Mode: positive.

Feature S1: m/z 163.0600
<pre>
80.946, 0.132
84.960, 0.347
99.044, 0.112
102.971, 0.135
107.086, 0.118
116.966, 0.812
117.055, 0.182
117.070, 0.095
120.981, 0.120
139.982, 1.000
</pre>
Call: Ion formula probably C6H11O5+. Some main peaks are unassigned, so the spectrum may be mixed. tR 4.5 min.

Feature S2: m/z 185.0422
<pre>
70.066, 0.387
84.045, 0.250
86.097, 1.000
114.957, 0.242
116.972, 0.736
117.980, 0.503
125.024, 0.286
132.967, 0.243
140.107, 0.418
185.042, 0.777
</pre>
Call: Likely inorganic or metal-containing ion. A better scan would help confirm this. tR 4.5 min.

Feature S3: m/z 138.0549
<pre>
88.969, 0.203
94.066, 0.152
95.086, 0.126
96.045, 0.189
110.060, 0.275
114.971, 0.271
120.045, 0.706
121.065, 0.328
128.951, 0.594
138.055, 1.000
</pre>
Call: The ion is C7H8NO2+. tR 4.5 min.

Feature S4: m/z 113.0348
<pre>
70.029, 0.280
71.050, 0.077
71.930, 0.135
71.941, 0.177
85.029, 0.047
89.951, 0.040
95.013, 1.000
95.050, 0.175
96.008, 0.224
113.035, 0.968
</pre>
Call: The ion is C4H5N2O2+. tR 4.6 min.

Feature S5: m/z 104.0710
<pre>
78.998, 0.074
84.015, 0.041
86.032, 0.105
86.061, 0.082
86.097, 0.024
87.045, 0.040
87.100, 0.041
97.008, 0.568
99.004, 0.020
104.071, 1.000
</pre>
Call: C4H10NO2+; most likely C4H9NO2 as [M+H]+. No structure assigned. tR 4.6 min.

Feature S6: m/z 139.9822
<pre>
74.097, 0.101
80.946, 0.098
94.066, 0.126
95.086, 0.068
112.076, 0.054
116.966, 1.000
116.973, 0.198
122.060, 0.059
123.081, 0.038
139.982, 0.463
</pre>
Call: No annotation. tR 4.6 min.

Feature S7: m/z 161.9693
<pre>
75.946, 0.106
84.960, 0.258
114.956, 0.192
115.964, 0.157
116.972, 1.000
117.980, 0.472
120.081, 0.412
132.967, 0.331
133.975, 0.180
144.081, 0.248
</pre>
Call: Likely inorganic or metal-containing ion. tR 4.6 min.

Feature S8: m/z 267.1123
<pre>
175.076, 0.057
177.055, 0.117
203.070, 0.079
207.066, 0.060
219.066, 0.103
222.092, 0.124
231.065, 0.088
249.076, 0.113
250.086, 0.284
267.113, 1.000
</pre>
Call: Neutral losses: NH3 to 250.086, CH3NO to 222.092. tR 4.6 min.

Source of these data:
Mass spectrometer: Q Exactive
Run details: run type: blank
Project: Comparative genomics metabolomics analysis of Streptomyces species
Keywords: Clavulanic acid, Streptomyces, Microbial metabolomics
